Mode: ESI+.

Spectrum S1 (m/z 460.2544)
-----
81.0700,0.093 <C6H9+>
84.0808,0.095 <C5H10N+>
99.0441,0.049 <C5H7O2+>
101.0235,0.041 <C4H5O3+>
102.0914,0.088 <C5H12NO+>
115.0390,0.070 <C5H7O3+>
123.1169,0.320 <C9H15+>
145.0496,0.072 <C6H9O4+>
159.0653,0.216 <C7H11O4+>
176.0918,0.046 <C7H14NO4+>
189.0759,0.059 <C8H13O5+>
216.1232,1.000 <C10H18NO4+>
217.1266,0.061
242.1389,0.041 <C12H20NO4+>
246.1337,0.364 <C11H20NO5+>
460.2543,0.482 <C22H38NO9+ (precursor)>
-----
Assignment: Ion formula probably C22H38NO9+. (p = 0.87). RT 177 s.

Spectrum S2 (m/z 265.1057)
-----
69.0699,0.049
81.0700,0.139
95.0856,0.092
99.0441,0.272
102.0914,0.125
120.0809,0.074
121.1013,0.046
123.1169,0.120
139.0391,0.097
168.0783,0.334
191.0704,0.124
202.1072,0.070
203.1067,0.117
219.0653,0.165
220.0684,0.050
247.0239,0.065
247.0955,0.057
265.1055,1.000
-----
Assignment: Losses from the precursor: H2O to 247.0955. Low-mass fragments fit 139.0391 C7H7O3+, 123.1169 C9H15+, 121.1013 C9H13+, 120.0809 C8H10N+, 102.0914 C5H12NO+, 99.0441 C5H7O2+, 95.0856 C7H11+, 81.0700 C6H9+, 69.0699 C5H9+. Commonly read as 120.0809 (phenylalanine immonium), though other structures fit. RT 178 s.

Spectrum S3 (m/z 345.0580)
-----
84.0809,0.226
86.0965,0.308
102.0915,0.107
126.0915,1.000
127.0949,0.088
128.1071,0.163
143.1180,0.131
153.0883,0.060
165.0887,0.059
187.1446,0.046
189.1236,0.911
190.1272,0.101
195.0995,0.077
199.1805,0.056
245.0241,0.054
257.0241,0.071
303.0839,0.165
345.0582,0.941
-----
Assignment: Low-mass fragments fit 143.1180 C7H15N2O+, 128.1071 C7H14NO+, 126.0915 C7H12NO+, 102.0915 C5H12NO+, 86.0965 C5H12N+, 84.0809 C5H10N+. Commonly read as 86.0965 (leucine or isoleucine immonium), 84.0809 (lysine or pipecolate immonium), though other structures fit. Tentative formulas, best first: C13H17N2O5S2+ 0.32. RT 178 s.

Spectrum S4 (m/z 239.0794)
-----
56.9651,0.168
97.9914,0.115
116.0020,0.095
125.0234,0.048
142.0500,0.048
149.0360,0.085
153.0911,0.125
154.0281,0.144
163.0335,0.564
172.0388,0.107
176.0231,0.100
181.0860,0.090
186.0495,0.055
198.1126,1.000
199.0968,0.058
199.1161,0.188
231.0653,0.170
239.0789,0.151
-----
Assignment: Ion formula C12H12N2NaO2+; adduct and structure open. Another ion of the same compound would help confirm this. Some main peaks are unassigned, so the spectrum may be mixed. RT 178 s.

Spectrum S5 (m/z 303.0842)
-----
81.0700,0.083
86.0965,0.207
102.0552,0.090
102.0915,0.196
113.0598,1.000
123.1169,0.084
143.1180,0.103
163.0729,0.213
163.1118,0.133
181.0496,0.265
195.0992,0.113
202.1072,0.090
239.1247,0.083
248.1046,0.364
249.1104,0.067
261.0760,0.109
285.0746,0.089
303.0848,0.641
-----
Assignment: Low-mass fragments fit 163.1118 C11H15O+, 143.1180 C7H15N2O+, 113.0598 C6H9O2+, 102.0915 C5H12NO+, 102.0552 C4H8NO2+, 86.0965 C5H12N+, 81.0700 C6H9+. Commonly read as 86.0965 (leucine or isoleucine immonium), though other structures fit. RT 178 s.

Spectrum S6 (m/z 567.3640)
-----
81.0700,0.045 <C6H9+>
84.0809,0.150 <C5H10N+>
123.1169,0.200 <C9H15+>
145.0497,0.069 <C6H9O4+>
166.1592,0.058 <C11H20N+>
202.1076,1.000 <C9H16NO4+>
203.1110,0.042
228.1230,0.081 <C11H18NO4+>
284.1857,0.073 <C15H26NO4+>
324.2173,0.119 <C18H30NO4+>
367.2593,0.044 <C20H35N2O4+>
485.2860,0.427 <C24H41N2O8+ (C6H10 lost)>
486.2888,0.062
567.3640,0.768 <C30H51N2O8+ (precursor)>
-----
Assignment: Ion C30H51N2O8+, likely [M+H]+ of C30H50N2O8; structure open. (p = 0.89). RT 179 s.

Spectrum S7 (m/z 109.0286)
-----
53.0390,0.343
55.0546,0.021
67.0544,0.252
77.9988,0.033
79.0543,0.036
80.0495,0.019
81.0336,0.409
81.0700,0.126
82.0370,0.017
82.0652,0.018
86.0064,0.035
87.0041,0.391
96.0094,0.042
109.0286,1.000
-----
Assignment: Tentatively 5-Hydroxymethyl-2-furancarboxaldehyde, O=Cc1ccc(CO)o1 or a related isomer (C6H6O3, [M+H-H2O]+). RT 180 s.

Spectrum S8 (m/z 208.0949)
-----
84.9598,0.425
107.0105,0.361 <C4H4NaO2+ (C5H11NO lost)>
120.0809,1.000 <C8H10N+ (CH5NaO3 lost)>
121.1013,0.194 <C9H13+ (H2NNaO3 lost)>
124.0734,0.674 <C5H11NNaO+ (C4H4O2 lost)>
131.0857,0.156
135.0442,0.289 <C8H7O2+ (CH8NNaO lost)>
143.9969,0.189
149.0963,0.173
151.0392,0.181
162.0909,0.194
163.1232,0.118
166.0863,0.355 <C9H12NO2+ (H3NaO lost)>
167.0704,0.134 <C9H11O3+ (H4NNa lost)>
167.1067,0.166
191.0703,0.191
191.1064,0.263
208.0949,0.509 <C9H15NNaO3+ (precursor)>
-----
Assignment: Ion C9H15NNaO3+, likely [M+Na]+ of C9H15NO3; structure open. Another ion of the same compound would help confirm this. (p = 0.72). RT 180 s.

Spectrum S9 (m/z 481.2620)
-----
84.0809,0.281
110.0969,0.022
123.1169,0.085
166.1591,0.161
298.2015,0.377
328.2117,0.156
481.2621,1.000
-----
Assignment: Low-mass fragments fit 166.1591 C11H20N+, 123.1169 C9H15+, 110.0969 C7H12N+, 84.0809 C5H10N+. Commonly read as 84.0809 (lysine or pipecolate immonium), though other structures fit. RT 180 s.

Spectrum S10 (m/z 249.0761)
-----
124.0734,0.067
189.0547,0.319 <C11H9O3+ (C2H4O2 lost)>
208.0945,0.172
217.0497,1.000 <C12H9O4+ (CH4O lost)>
218.0530,0.063
249.0752,0.051 <C13H13O5+ (precursor)>
-----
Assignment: Ion C13H13O5+, likely [M+H]+ of C13H12O5; structure open. (p = 0.75). RT 181 s.

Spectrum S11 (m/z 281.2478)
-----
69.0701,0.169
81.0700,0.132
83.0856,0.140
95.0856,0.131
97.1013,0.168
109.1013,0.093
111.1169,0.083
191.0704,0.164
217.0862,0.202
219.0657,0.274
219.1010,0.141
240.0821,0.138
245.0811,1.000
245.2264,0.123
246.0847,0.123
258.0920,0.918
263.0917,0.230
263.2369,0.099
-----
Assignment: Ion formula C18H33O2+; adduct and structure open. A better scan would help confirm this. Some main peaks are unassigned, so the spectrum may be mixed. RT 181 s.

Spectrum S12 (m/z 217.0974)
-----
72.0445,0.267 <C3H6NO+ (C9H7NO lost)>
100.0394,1.000 <C4H6NO2+ (C8H7N lost)>
118.0652,0.281 <C8H8N+ (C4H5NO2 lost)>
130.0652,0.114 <C9H8N+ indolylmethyl (quinolinium)>
157.0761,0.235 <C10H9N2+ (C2H4O2 lost)>
158.0602,0.195 <C10H8NO+ (C2H5NO lost)>
171.0917,0.056 <C11H11N2+ (CH2O2 lost)>
175.0867,0.589 <C10H11N2O+ (C2H2O lost)>
189.0547,0.197
199.0868,0.052 <C12H11N2O+ (H2O lost)>
217.1007,0.060
-----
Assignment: Likely N-Acetyl-beta-oxotryptamine, CC(=O)NCC(=O)c1c[nH]c2ccccc12 (C12H12N2O2, [M+H]+). Class: Indoles and derivatives. (p = 0.70). RT 181 s.
Chance of each structure for C12H12N2O2 [M+H]+: N-Acetyl-beta-oxotryptamine, CC(=O)NCC(=O)c1c[nH]c2ccccc12 70% | N-[(1S)-1-(1H-indol-3-yl)-2-oxoethyl]acetamide, CC(=O)NC(C=O)c1c[nH]c2ccccc12 4% | other 26%

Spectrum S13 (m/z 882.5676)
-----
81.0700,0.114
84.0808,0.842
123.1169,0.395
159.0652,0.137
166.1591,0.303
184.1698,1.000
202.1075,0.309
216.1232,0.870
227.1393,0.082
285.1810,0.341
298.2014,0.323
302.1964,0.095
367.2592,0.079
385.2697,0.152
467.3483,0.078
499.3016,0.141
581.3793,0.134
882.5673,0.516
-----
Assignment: Low-mass fragments fit 166.1591 C11H20N+, 159.0652 C7H11O4+, 123.1169 C9H15+, 84.0808 C5H10N+, 81.0700 C6H9+. Commonly read as 84.0808 (lysine or pipecolate immonium), though other structures fit. RT 181 s.

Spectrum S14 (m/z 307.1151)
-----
74.0601,0.019
81.0700,0.020 <C6H9+>
116.1070,0.043
123.1170,0.029 <C9H15+ (C5H5NaO6 lost)>
139.0730,0.016 <C6H12NaO2+ (C8H8O4 lost)>
188.0320,0.052 <C7H8O6+•>
193.0475,0.030 <C8H10NaO4+ (C6H10O2 lost)>
200.1466,0.053
202.1075,0.020
216.1231,0.019
243.1708,0.016
247.0582,0.016 <C11H12NaO5+ (C3H8O lost)>
247.0943,0.187 <C12H16NaO4+ (C2H4O2 lost)>
261.1094,0.102 <C13H18NaO4+ (CH2O2 lost)>
265.0280,0.013
276.9958,0.016
289.0724,0.019
307.1150,1.000 <C14H20NaO6+ (precursor)>
-----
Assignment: Ion C14H20NaO6+, likely [M+Na]+ of C14H20O6; structure open. (p = 0.89). RT 184 s.

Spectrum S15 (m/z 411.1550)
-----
213.0786,0.072
310.0950,0.127 <C17H14N2O4+•>
349.1550,0.100 <C21H21N2O3+ (CH2O3 lost)>
367.1653,1.000 <C21H23N2O4+ (CO2 lost)>
368.1686,0.171
393.1458,0.057 <C22H21N2O5+ (H2O lost)>
411.1554,0.079 <C22H23N2O6+ (precursor)>
-----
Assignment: Ion C22H23N2O6+, likely [M+H]+ of C22H22N2O6; structure open. (p = 0.76). RT 184 s.

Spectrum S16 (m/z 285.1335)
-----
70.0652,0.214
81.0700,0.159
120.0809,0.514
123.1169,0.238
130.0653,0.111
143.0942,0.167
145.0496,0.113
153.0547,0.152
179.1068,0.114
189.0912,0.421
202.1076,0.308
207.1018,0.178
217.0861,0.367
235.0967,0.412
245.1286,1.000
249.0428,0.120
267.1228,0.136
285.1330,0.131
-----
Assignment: Probably not a sample metabolite as such: calcium adduct ion, CaC8H25N2O6+. (p = 0.55). RT 185 s.

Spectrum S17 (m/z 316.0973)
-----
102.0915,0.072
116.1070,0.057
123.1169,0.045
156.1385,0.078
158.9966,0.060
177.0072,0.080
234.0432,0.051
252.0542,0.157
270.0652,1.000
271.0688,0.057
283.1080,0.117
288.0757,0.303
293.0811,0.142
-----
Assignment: Low-mass fragments fit 116.1070 C6H14NO+, 102.0915 C5H12NO+. RT 188 s.

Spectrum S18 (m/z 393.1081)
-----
149.0234,0.064 <C8H5O3+>
158.0602,0.051 <C10H8NO+>
168.0810,0.050 <C12H10N+>
182.0602,0.127 <C12H8NO+>
184.0758,0.074 <C12H10NO+>
207.1357,0.104
212.0707,1.000 <C13H10NO2+ (C8H7NO4 lost)>
213.0764,0.175
285.1023,0.043 <C19H13N2O+ (C2H4O5 lost)>
304.1517,0.079
313.0973,0.060 <C20H13N2O2+ (CH4O4 lost)>
322.1628,0.068
331.1078,0.371 <C20H15N2O3+ (CH2O3 lost)>
332.1111,0.053
349.1183,0.618 <C20H17N2O4+ (CO2 lost)>
350.1215,0.083
-----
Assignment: Ion formula probably C21H17N2O6+. (p = 0.59). RT 188 s.

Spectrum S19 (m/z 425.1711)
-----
350.1382,0.051 <C21H20NO4+ (C2H5NO2 lost)>
365.1496,0.376 <C21H21N2O4+ (C2H4O2 lost)>
366.1531,0.060
376.1171,0.045 <C22H18NO5+ (CH7NO lost)>
393.1447,1.000 <C22H21N2O5+ (CH4O lost)>
394.1479,0.158
425.1709,0.567 <C23H25N2O6+ (precursor)>
-----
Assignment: Ion C23H25N2O6+, likely [M+H]+ of C23H24N2O6; structure open. (p = 0.86). RT 189 s.

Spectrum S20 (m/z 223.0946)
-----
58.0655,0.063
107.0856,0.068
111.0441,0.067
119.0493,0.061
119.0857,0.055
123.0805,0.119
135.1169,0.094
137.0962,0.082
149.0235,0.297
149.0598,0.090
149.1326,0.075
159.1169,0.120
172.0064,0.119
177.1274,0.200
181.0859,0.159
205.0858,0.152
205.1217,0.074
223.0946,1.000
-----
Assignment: Ion formula probably C10H16NaO4+. A better scan would help confirm this. RT 189 s.

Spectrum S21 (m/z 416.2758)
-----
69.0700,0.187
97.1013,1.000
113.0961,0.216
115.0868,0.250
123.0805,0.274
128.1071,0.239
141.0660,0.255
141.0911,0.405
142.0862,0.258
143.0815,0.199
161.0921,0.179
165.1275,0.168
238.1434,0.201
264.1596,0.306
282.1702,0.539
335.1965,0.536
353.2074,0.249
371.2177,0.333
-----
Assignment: Losses from the precursor: C2H7N to 371.2177. Tentative formulas, best first: C20H38N3O6+ 0.54. If right, neutral C20H37N3O6, [M+H]+. If C20H38N3O6+: fragments: 371.2177 C18H31N2O6+, 353.2074 C18H29N2O5+, 335.1965 C18H27N2O4+, 282.1702 C15H24NO4+, 238.1434 C13H20NO3+, 165.1275 C11H17O+, 161.0921 C6H13N2O3+, 143.0815 C6H11N2O2+, 142.0862 C7H12NO2+, 141.0911 C8H13O2+, 141.0660 C6H9N2O2+, 128.1071 C7H14NO+, 123.0805 C8H11O+, 115.0868 C5H11N2O+, 113.0961 C7H13O+, 97.1013 C7H13+, 69.0700 C5H9+. RT 189 s.

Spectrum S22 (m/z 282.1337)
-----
69.0700,0.605 <C5H9+>
83.0856,0.265 <C6H11+ (C8H9NO5 lost)>
95.0856,0.284 <C7H11+ (C7H9NO5 lost)>
97.1013,0.499 <C7H13+ (C7H7NO5 lost)>
111.0805,0.599 <C7H11O+ (C7H9NO4 lost)>
113.0962,0.633 <C7H13O+ (C7H7NO4 lost)>
126.0551,0.260 <C6H8NO2+ (C8H12O3 lost)>
141.0911,0.652 <C8H13O2+ (C6H7NO3 lost)>
178.0863,1.000 <C10H12NO2+ (C4H8O3 lost)>
204.1021,0.460 <C12H14NO2+ (C2H6O3 lost)>
219.0652,0.296 <C12H11O4+ (C2H9NO lost)>
220.0960,0.264 <C12H14NO3+ (C2H6O2 lost)>
222.1126,0.866 <C12H16NO3+ (C2H4O2 lost)>
238.1076,0.355 <C12H16NO4+ (C2H4O lost)>
245.0813,0.645
258.0920,0.895
260.0874,0.563
282.1325,0.339 <C14H20NO5+ (precursor)>
-----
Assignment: Ion C14H20NO5+, likely [M+H]+ of C14H19NO5; structure open. (p = 0.90). RT 190 s.

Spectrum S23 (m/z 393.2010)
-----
149.0235,0.016 <C8H5O3+>
150.0267,0.008
163.0843,0.014 <C7H12N2NaO+>
182.0598,0.008 <C12H8NO+>
183.0743,0.014 <C6H12N2NaO3+>
207.1357,0.110 <C11H20NaO2+ (C7H10N2O4 lost)>
212.0708,0.063 <C13H10NO2+ (C5H20NNaO4 lost)>
213.0770,0.011
251.1252,0.025 <C12H20NaO4+ (C6H10N2O2 lost)>
278.1363,0.008 <C13H21NNaO4+ (C5H9NO2 lost)>
304.1520,0.079 <C15H23NNaO4+ (C3H7NO2 lost)>
305.1561,0.009
322.1626,0.062 <C15H25NNaO5+ (C3H5NO lost)>
331.1078,0.027
349.1184,0.036
349.1733,0.027 <C16H26N2NaO5+ (C2H4O lost)>
375.1896,0.016 <C18H28N2NaO5+ (H2O lost)>
393.1996,1.000 <C18H30N2NaO6+ (precursor)>
-----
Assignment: Ion formula probably C18H30N2NaO6+. (p = 0.82). RT 190 s.

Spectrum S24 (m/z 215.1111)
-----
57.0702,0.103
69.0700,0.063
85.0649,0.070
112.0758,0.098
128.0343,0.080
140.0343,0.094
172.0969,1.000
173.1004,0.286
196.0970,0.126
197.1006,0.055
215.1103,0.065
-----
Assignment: Ion C10H16NO4+, likely [M+H]+ of C10H15NO4; structure open. The selected precursor is its M+1 isotope peak. (p = 0.88). RT 190 s.

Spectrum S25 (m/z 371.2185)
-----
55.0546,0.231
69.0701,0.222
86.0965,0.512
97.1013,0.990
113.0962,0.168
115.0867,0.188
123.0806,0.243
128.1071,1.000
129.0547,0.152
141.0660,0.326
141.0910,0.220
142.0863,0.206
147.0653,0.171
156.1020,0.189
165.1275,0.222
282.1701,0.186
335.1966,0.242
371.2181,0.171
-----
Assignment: Losses from the precursor: 2 H2O to 335.1966. Low-mass fragments fit 165.1275 C11H17O+, 156.1020 C8H14NO2+, 147.0653 C6H11O4+, 142.0863 C7H12NO2+, 141.0910 C8H13O2+, 141.0660 C6H9N2O2+, 129.0547 C6H9O3+, 128.1071 C7H14NO+, 123.0806 C8H11O+, 115.0867 C5H11N2O+, 113.0962 C7H13O+, 97.1013 C7H13+, 86.0965 C5H12N+, 69.0701 C5H9+, 55.0546 C4H7+. Commonly read as 86.0965 (leucine or isoleucine immonium), though other structures fit. Tentative formulas, best first: C18H31N2O6+ 0.24. RT 191 s.

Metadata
Source: Alternaria
Mass spectrometer: Q Exactive
Extract: ethyl acetate
Method: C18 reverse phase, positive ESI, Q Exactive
Material: fungal culture extract
Time: 3 weeks
Study: Chemical and Genetic Fungal Diversity
Accession: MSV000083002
